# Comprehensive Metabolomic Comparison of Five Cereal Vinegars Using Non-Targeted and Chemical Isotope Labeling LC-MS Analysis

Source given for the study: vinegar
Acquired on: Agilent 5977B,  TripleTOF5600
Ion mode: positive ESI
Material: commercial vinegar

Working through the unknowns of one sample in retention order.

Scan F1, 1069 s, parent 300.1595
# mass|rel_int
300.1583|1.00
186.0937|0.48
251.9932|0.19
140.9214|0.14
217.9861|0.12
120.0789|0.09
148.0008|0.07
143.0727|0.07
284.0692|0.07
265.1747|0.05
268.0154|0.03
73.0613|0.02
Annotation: Ion formula probably C18H22NO3+.

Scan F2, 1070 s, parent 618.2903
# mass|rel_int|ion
263.1402|1.00|C14H19N2O3+
410.2080|0.60|C23H28N3O4+
70.0671|0.17|
245.1266|0.14|
572.2787|0.10|
120.0813|0.09|C8H10N+
328.1619|0.06|C13H22N5O5+
408.9007|0.05|
209.0921|0.05|C10H13N2O3+
217.1250|0.04|
217.1379|0.04|
181.0990|0.03|
377.1343|0.03|
70.0726|0.03|
211.1541|0.02|
Annotation: Ion formula probably C33H40N5O7+. Estimated probability 0.79.
Ranked candidates for C33H39N5O7 [M+H]+: O=C1CCC(C(=O)N2CCCC2C(=O)NC(Cc2ccccc2)C(=O)N2CCCC2C(=O)NC(Cc2ccccc2)C(=O)O)N1 (in silico): 0.11; not listed: 0.89

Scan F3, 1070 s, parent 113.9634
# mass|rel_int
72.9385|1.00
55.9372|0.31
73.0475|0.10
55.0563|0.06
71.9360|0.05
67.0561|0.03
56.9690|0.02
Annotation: Reads as inorganic or metal-containing ion. Estimated probability 0.80.

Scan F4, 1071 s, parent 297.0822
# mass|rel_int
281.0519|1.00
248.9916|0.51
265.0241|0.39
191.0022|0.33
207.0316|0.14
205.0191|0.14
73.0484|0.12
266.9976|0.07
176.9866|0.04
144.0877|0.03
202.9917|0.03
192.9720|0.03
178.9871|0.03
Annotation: Reads as siloxane background ion. Estimated probability 0.95.

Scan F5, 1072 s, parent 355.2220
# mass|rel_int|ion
144.1022|1.00|C7H14NO2+
70.0681|0.29|
86.0985|0.24|
99.0443|0.16|C5H7O2+
184.1321|0.14|
250.9682|0.10|
266.9959|0.09|
235.1066|0.05|
140.1437|0.05|C9H18N+
267.0117|0.04|
235.1280|0.04|
205.0649|0.03|
166.1210|0.03|
165.0713|0.03|
242.1197|0.03|
212.1303|0.03|
91.0574|0.03|
196.1319|0.02|
Annotation: Ion formula probably C18H31N2O5+. Estimated probability 0.86.

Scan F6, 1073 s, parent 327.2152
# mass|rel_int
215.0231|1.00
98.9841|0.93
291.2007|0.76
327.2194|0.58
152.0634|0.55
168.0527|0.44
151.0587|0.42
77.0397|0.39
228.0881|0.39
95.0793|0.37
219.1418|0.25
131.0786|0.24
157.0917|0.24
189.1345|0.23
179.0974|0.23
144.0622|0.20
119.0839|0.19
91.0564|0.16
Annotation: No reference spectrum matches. Formula: undetermined. Small ions: 77.0397 C6H5+.

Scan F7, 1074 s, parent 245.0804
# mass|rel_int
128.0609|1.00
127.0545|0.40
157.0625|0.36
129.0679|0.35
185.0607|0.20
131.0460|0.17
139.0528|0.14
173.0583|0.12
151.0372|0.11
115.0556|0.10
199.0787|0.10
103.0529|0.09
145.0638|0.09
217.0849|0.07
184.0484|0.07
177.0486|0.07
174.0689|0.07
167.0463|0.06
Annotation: Ion formula C14H13O4+; adduct and structure open. A better scan would help confirm this.

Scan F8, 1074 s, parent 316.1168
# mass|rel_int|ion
120.0815|1.00|C8H10N+
270.1191|0.47|
123.0443|0.32|C7H7O2+
316.1208|0.16|C17H18NO5+ precursor
202.8936|0.13|
166.0755|0.12|
103.0555|0.12|C8H7+
83.0875|0.10|
224.1075|0.10|C15H14NO+ (C2H4O4 lost)
166.0910|0.09|
55.0219|0.09|
146.0603|0.08|C9H8NO+
121.1072|0.08|
270.0962|0.08|
93.0666|0.07|
77.0387|0.04|C6H5+
91.0504|0.02|
79.0566|0.02|
Annotation: C17H18NO5+; most likely C17H17NO5 as [M+H]+. No structure assigned. Class: Carboxylic acids and derivatives. Estimated probability 0.89.
Ranked candidates for C17H17NO5 [M+H]+: O=C(Cc1ccc(O)c(O)c1)NC(Cc1ccccc1)C(=O)O (in silico): 0.11; O=C(O)C(Cc1ccccc1)NC(=O)C(O)c1ccc(O)cc1 (in silico): 0.03; not listed: 0.86

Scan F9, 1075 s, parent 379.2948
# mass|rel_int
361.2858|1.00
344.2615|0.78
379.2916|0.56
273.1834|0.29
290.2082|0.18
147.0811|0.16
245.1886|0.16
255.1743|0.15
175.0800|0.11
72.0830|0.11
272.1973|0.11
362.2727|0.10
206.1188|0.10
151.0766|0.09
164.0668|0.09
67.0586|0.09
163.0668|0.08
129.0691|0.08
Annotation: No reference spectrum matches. Ranked ion formulas (unconfirmed): C22H39N2O3+ (score 0.95, explains 47%). Top candidate: [M+H]+ of C22H38N2O3. If C22H39N2O3+: main product ions: 361.2858 C22H37N2O2+, 344.2615 C22H34NO2+, 206.1188 C12H16NO2+, 151.0766 C9H11O2+, 147.0811 C10H11O+, 129.0691 C10H9+. Precursor loses H2O to 361.2858.

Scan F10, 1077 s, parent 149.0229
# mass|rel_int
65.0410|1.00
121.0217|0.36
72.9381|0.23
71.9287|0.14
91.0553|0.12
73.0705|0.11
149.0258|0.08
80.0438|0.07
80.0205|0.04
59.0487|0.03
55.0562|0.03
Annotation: Ion formula probably C8H5O3+. Some main peaks are unassigned, so the spectrum may be mixed.

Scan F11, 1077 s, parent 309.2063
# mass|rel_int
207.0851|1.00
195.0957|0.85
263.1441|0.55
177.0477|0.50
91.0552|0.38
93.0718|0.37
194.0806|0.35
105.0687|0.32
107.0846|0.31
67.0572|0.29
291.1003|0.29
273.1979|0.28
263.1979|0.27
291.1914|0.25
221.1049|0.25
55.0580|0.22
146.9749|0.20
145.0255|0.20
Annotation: Ion formula probably C18H29O4+. Some main peaks are unassigned, so the spectrum may be mixed.

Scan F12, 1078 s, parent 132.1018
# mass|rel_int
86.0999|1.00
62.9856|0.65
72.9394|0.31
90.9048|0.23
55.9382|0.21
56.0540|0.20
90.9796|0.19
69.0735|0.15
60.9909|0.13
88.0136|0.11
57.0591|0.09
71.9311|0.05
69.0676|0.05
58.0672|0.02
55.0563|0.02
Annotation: Ion formula probably C6H14NO2+. This spectrum alone may not be enough to confirm it. Some main peaks are unassigned, so the spectrum may be mixed.

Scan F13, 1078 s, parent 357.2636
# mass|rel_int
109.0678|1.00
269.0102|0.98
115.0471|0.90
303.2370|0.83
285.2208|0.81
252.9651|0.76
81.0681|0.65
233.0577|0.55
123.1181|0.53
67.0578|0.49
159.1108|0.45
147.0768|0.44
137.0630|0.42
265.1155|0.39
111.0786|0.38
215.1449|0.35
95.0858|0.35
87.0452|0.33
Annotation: Ion formula probably C20H37O5+.

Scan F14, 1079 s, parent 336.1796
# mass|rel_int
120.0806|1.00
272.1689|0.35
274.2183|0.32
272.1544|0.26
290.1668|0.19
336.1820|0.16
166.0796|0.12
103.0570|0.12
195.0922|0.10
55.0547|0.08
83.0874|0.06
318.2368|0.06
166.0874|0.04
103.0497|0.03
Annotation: Ion formula C18H26NO5+; adduct and structure open. A better scan would help confirm this.

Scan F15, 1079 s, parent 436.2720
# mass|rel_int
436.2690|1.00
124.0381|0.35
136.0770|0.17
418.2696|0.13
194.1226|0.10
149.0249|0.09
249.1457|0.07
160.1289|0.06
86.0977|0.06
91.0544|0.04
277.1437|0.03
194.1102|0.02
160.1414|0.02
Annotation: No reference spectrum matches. Formula: undetermined. Small ions: 136.0770 C8H10NO+, 91.0544 C7H7+, 86.0977 C5H12N+. Possible markers: 136.0770 (tyrosine immonium), 86.0977 (leucine or isoleucine immonium).

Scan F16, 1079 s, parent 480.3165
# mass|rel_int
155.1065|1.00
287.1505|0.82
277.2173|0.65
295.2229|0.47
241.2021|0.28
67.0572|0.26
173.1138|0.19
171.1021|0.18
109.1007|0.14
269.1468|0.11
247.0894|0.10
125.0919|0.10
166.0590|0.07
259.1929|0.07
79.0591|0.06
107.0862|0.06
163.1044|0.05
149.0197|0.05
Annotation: C23H46NO9+; most likely C23H42O9 as [M+NH4]+. No structure assigned.

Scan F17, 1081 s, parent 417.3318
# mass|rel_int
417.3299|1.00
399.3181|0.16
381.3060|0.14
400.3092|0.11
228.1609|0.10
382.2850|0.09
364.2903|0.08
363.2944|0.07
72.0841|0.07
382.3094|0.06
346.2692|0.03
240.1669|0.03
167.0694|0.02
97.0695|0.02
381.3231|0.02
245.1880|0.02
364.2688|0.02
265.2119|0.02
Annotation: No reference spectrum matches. Formula: undetermined.

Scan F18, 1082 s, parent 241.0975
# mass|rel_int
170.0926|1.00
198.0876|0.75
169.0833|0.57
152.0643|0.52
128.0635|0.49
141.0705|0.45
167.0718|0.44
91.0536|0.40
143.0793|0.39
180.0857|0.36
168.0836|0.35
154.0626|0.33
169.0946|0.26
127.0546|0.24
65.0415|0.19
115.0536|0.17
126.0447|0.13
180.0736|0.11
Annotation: C14H13N2O2+; most likely C14H12N2O2 as [M+H]+. No structure assigned. Some main peaks are unassigned, so the spectrum may be mixed.

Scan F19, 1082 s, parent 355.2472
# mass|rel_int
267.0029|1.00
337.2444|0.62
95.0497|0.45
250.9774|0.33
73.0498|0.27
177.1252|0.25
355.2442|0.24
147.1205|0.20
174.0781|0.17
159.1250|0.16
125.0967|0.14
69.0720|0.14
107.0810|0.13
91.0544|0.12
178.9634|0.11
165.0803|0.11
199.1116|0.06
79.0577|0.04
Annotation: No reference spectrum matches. Formula: undetermined. Small ions: 107.0810 C3H11N2O2+, 91.0544 C7H7+.

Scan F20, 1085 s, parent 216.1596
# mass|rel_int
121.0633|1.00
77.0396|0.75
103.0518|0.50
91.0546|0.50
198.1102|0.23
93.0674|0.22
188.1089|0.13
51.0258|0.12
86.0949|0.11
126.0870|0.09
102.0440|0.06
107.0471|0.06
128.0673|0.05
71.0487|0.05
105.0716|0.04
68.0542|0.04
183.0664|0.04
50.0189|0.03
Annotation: Ion formula C11H22NO3+; adduct and structure open. A better scan would help confirm this.

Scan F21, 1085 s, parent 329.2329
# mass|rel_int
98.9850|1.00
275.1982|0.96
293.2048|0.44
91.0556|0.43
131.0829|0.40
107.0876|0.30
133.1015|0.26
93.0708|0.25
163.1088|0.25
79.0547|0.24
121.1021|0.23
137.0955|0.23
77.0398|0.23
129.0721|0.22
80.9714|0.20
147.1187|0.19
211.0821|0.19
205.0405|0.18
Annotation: C18H33O5+; most likely C18H32O5 as [M+H]+. No structure assigned. Some main peaks are unassigned, so the spectrum may be mixed.

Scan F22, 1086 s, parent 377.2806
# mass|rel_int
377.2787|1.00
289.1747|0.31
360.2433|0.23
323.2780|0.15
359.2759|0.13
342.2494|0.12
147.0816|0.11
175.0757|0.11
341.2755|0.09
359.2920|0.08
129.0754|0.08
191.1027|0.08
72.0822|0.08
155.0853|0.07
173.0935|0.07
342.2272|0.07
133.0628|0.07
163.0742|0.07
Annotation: Ion formula probably C22H37N2O3+.

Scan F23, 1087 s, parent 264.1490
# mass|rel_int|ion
264.1487|1.00|C17H18N3+ precursor
237.1398|0.48|C16H17N2+ (HCN lost)
221.1030|0.27|
234.0966|0.14|
181.0898|0.10|C13H11N+•
180.0794|0.10|
168.0810|0.07|C12H10N+ (C5H8N2 lost)
184.1065|0.06|
196.1009|0.05|C13H12N2+•
169.0927|0.05|
153.0671|0.05|
152.0644|0.04|
184.1168|0.03|
222.1168|0.03|
165.0803|0.03|
154.0643|0.03|
235.1393|0.03|
127.0497|0.03|
Annotation: C17H18N3+; most likely C17H17N3 as [M+H]+. No structure assigned. Estimated probability 0.82.

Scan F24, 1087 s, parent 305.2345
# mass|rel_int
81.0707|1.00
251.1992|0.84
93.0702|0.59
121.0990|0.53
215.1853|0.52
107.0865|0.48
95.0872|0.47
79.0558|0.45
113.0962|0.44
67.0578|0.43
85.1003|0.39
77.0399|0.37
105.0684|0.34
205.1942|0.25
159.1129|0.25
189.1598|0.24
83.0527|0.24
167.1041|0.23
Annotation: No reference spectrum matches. Formula: undetermined. Small ions: 93.0702 C7H9+, 85.1003 C6H13+, 81.0707 C6H9+, 77.0399 C6H5+.

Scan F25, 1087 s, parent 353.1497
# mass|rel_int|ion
132.0810|1.00|C9H10N+
178.0870|0.58|C10H12NO2+
307.1462|0.45|C19H19N2O2+ (CH2O2 lost)
120.0803|0.43|C8H10N+
307.1290|0.31|
130.0648|0.30|C9H8N+
335.1395|0.23|C20H19N2O3+ (H2O lost)
160.0699|0.18|
117.0548|0.14|C5H9O3+
131.0744|0.12|C9H9N+•
115.0533|0.11|
154.0647|0.09|C11H8N+
244.0868|0.08|
234.1291|0.08|C17H16N+
121.0691|0.08|
335.2325|0.07|
251.1161|0.06|
103.0540|0.05|C8H7+
Annotation: C20H21N2O4+; most likely C20H20N2O4 as [M+H]+. No structure assigned. Class: Carboxylic acids and derivatives. Estimated probability 0.83.
